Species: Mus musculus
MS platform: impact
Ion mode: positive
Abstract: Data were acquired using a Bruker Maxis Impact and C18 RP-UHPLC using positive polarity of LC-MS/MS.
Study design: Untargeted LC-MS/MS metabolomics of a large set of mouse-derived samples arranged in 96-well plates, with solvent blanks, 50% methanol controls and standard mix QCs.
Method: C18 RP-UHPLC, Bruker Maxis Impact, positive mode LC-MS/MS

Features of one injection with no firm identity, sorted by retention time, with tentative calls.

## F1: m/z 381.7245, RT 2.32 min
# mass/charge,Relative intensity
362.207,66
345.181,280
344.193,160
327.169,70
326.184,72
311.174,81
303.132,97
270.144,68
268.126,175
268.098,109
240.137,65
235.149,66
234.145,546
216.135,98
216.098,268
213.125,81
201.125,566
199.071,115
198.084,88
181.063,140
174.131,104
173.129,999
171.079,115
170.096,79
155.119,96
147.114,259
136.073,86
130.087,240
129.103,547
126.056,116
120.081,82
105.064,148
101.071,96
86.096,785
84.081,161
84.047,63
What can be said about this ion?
By mass alone: 155.119 C8H15N2O+, 130.087 C6H12NO2+, 120.081 C8H10N+, 101.071 C4H9N2O+, 86.096 C5H12N+, 84.081 C5H10N+. No confident formula. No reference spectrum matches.

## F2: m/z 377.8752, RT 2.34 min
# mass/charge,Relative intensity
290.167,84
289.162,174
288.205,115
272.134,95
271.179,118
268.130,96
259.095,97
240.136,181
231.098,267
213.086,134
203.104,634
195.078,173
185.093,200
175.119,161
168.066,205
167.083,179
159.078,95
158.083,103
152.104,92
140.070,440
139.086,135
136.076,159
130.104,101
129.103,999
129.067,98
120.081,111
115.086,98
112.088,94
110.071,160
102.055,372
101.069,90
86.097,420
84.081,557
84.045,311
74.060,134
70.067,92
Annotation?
By mass alone: 120.081 C8H10N+, 115.086 C5H11N2O+, 102.055 C4H8NO2+, 86.097 C5H12N+, 84.081 C5H10N+, 84.045 C4H6NO+, 74.060 C3H8NO+. No confident formula. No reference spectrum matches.

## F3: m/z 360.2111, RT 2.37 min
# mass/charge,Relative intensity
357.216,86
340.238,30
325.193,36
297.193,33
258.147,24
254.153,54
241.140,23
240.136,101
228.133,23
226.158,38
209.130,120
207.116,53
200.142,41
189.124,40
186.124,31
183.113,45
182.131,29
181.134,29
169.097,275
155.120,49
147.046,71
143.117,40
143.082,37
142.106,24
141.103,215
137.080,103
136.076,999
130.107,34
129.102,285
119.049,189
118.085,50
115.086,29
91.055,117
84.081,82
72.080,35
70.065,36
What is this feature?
Tentative composition C16H30N3O6+. A better scan would help confirm this.
Structure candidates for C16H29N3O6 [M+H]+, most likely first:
  6% Glu-Val-Leu, CC(C)CC(NC(=O)C(NC(=O)C(N)CCC(=O)O)C(C)C)C(=O)O
  5% Glu-Leu-Val, CC(C)CC(NC(=O)C(N)CCC(=O)O)C(=O)NC(C(=O)O)C(C)C
  89% none of these
Peaks:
  m/z 200.142 C14H18N+
  m/z 189.124 C8H17N2O3+
  m/z 183.113 C9H15N2O2+
  m/z 169.097 C8H13N2O2+
  m/z 143.117 C7H15N2O+
  m/z 141.103 C7H13N2O+
  m/z 136.076 C8H10NO+
  m/z 119.049 C8H7O+
  m/z 118.085 C5H12NO2+
  m/z 91.055 C7H7+
  m/z 84.081 C5H10N+

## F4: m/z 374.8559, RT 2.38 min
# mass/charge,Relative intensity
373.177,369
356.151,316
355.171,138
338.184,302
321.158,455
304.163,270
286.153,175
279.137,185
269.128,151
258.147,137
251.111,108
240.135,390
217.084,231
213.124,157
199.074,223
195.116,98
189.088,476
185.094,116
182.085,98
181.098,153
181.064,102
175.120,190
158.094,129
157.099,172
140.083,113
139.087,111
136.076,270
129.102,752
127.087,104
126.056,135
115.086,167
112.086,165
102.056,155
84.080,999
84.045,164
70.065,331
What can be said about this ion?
By mass alone: 115.086 C5H11N2O+, 84.080 C5H10N+, 84.045 C4H6NO+, 70.065 C4H8N+. No confident formula. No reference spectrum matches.

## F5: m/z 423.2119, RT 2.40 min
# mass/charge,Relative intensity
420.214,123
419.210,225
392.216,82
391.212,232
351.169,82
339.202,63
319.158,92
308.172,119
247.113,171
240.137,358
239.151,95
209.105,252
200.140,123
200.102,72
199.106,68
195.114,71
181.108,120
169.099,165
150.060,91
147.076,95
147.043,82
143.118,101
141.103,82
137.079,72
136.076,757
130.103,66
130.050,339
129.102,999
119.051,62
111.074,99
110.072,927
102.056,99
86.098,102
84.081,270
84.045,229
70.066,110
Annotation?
By mass alone: 130.050 C5H8NO3+, 102.056 C4H8NO2+, 84.081 C5H10N+, 84.045 C4H6NO+, 70.066 C4H8N+. Candidate ion formulas, none certain: C21H31N2O7+ (80% of fragment height). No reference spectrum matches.

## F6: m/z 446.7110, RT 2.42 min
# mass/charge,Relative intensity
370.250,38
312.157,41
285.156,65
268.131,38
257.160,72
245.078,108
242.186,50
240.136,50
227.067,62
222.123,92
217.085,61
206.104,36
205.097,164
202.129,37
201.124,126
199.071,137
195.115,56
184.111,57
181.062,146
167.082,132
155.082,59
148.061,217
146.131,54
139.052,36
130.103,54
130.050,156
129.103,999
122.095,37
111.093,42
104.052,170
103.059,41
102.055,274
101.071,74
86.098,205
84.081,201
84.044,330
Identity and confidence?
By mass alone: 130.050 C5H8NO3+, 102.055 C4H8NO2+, 101.071 C4H9N2O+, 84.081 C5H10N+, 84.044 C4H6NO+. No confident formula. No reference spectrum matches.

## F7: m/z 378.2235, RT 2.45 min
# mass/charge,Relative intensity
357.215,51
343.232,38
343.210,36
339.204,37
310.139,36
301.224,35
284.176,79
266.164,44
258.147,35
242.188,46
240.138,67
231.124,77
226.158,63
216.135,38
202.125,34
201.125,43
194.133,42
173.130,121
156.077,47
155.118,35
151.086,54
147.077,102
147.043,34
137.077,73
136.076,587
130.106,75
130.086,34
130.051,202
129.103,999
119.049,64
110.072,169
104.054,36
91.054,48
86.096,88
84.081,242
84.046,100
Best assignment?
By mass alone: 136.076 C8H10NO+, 86.096 C5H12N+, 84.081 C5H10N+. No confident formula. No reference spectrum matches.

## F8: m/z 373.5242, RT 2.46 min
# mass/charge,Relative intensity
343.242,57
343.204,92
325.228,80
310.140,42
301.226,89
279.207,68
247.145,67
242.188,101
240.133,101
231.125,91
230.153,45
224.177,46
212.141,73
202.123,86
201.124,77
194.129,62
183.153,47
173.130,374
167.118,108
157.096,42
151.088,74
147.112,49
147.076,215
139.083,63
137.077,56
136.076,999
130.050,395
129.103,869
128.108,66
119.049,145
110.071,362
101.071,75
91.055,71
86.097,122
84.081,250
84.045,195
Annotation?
By mass alone: 101.071 C4H9N2O+, 91.055 C7H7+, 86.097 C5H12N+, 84.081 C5H10N+, 84.045 C4H6NO+. No confident formula. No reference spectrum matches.

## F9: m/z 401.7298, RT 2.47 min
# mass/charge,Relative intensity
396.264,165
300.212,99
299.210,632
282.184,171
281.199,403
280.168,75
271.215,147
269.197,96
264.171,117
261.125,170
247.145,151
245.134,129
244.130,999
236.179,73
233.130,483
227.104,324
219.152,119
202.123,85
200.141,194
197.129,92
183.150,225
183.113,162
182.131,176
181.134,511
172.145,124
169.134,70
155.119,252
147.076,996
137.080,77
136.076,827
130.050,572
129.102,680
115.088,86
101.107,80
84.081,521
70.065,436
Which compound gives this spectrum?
By mass alone: 155.119 C8H15N2O+, 130.050 C5H8NO3+, 101.107 C5H13N2+, 84.081 C5H10N+, 70.065 C4H8N+. No confident formula. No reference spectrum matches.

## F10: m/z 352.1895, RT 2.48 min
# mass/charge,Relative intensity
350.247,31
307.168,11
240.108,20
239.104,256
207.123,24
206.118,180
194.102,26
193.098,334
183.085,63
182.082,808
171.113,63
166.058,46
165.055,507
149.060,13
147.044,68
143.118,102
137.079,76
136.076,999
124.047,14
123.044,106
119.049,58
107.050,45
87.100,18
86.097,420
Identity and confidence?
Ion C17H26N3O5+, likely [M+H]+ of C17H25N3O5; structure open. A better scan would help confirm this.
Structure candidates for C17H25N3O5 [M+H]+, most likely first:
  41% Leu-Gly-Tyr, CC(C)CC(N)C(=O)NCC(=O)NC(Cc1ccc(O)cc1)C(=O)O
  6% Ile-Gly-Tyr, CCC(C)C(N)C(=O)NCC(=O)NC(Cc1ccc(O)cc1)C(=O)O
  4% Gly-Leu-Tyr, CC(C)CC(NC(=O)CN)C(=O)NC(Cc1ccc(O)cc1)C(=O)O
  49% none of these
Peaks:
  m/z 206.118 C12H16NO2+
  m/z 193.098 C10H13N2O2+
  m/z 182.082 C9H12NO3+
  m/z 171.113 C8H15N2O2+
  m/z 165.055 C9H9O3+
  m/z 147.044 C9H7O2+
  m/z 143.118 C7H15N2O+
  m/z 136.076 C8H10NO+
  m/z 123.044 C7H7O2+
  m/z 119.049 C8H7O+
  m/z 107.050 C7H7O+
  m/z 86.097 C5H12N+

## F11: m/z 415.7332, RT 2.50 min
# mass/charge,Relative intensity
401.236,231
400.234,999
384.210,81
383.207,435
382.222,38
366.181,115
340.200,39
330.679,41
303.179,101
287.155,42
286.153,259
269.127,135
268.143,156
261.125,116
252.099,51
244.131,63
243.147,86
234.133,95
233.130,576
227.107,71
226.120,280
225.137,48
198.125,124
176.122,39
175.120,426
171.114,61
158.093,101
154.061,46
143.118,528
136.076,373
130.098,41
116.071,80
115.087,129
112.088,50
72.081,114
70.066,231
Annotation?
By mass alone: 143.118 C7H15N2O+, 136.076 C8H10NO+, 116.071 C5H10NO2+, 115.087 C5H11N2O+, 72.081 C4H10N+, 70.066 C4H8N+. No confident formula. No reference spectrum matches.

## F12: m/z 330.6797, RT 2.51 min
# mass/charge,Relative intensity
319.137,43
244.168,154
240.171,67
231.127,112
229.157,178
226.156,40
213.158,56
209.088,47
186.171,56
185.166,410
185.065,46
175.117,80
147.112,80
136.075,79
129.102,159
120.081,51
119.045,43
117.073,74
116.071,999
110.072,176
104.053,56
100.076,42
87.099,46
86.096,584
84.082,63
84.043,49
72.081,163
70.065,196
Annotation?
By mass alone: 120.081 C8H10N+, 116.071 C5H10NO2+, 86.096 C5H12N+, 72.081 C4H10N+, 70.065 C4H8N+. No confident formula. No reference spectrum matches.

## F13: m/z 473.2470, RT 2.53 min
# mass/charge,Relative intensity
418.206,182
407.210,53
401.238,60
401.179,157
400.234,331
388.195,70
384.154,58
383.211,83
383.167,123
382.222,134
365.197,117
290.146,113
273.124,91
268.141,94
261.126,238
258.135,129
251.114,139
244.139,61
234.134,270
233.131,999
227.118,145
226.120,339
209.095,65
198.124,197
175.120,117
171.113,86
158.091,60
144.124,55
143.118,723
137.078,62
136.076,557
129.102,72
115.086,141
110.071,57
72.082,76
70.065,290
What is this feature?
By mass alone: 143.118 C7H15N2O+, 115.086 C5H11N2O+, 72.082 C4H10N+, 70.065 C4H8N+. Candidate ion formulas, none certain: C26H37N2O4S+ (100% of fragment height). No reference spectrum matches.

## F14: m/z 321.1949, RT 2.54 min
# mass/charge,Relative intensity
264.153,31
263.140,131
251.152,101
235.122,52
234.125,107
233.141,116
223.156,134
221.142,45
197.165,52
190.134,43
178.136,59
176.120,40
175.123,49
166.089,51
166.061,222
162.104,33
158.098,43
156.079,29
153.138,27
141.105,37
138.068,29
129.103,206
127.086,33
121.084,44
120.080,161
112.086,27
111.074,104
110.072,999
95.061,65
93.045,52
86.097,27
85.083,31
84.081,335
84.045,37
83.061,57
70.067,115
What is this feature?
Candidate ion formulas, none certain: C13H29N4O3S+ (91% of fragment height). Top candidate: [M+H]+ of C13H28N4O3S. Under C13H29N4O3S+: main product ions: 263.140 C11H23N2O3S+, 251.152 C9H23N4O2S+, 235.122 C8H19N4O2S+, 234.125 C9H20N3O2S+, 233.141 C9H21N4OS+, 223.156 C11H19N4O+, 221.142 C8H21N4OS+, 197.165 C11H21N2O+, 190.134 C11H16N3+, 178.136 C7H20N3S+, 176.120 C7H18N3S+, 175.123 C11H15N2+, 166.089 C6H16NO2S+, 166.061 C7H8N3O2+, 120.080 C8H10N+, 110.072 C5H8N3+, 95.061 C5H7N2+, 93.045 C5H5N2+, 84.081 C5H10N+, 83.061 C4H7N2+. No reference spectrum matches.

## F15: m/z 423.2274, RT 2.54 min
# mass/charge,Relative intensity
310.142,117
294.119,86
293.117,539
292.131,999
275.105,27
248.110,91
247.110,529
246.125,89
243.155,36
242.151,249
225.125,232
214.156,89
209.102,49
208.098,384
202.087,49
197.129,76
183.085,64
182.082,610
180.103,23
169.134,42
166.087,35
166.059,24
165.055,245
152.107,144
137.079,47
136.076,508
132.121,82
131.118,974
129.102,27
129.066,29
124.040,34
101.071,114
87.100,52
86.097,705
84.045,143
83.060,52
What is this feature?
Candidate ion formulas, none certain: C25H31N2O4+ (92% of fragment height). Top candidate: [M+H]+ of C25H30N2O4. Under C25H31N2O4+: assigned ions: 310.142 C19H20NO3+, 293.117 C19H17O3+, 292.131 C19H18NO2+, 247.110 C18H15O+, 225.125 C16H17O+, 202.087 C12H12NO2+, 197.129 C10H17N2O2+, 169.134 C9H17N2O+, 165.055 C9H9O3+, 152.107 C9H14NO+, 136.076 C8H10NO+, 131.118 C6H15N2O+, 101.071 C4H9N2O+, 86.097 C5H12N+, 84.045 C4H6NO+, 83.060 C4H7N2+. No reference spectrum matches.

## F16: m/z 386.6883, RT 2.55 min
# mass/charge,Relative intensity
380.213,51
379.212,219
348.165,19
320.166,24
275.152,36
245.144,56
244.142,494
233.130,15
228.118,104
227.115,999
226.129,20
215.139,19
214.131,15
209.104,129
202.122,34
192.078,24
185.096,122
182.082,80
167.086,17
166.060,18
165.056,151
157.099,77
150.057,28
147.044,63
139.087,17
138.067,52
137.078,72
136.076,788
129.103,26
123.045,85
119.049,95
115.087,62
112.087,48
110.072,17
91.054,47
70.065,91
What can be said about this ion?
By mass alone: 136.076 C8H10NO+, 123.045 C7H7O2+, 115.087 C5H11N2O+, 70.065 C4H8N+. No confident formula. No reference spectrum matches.
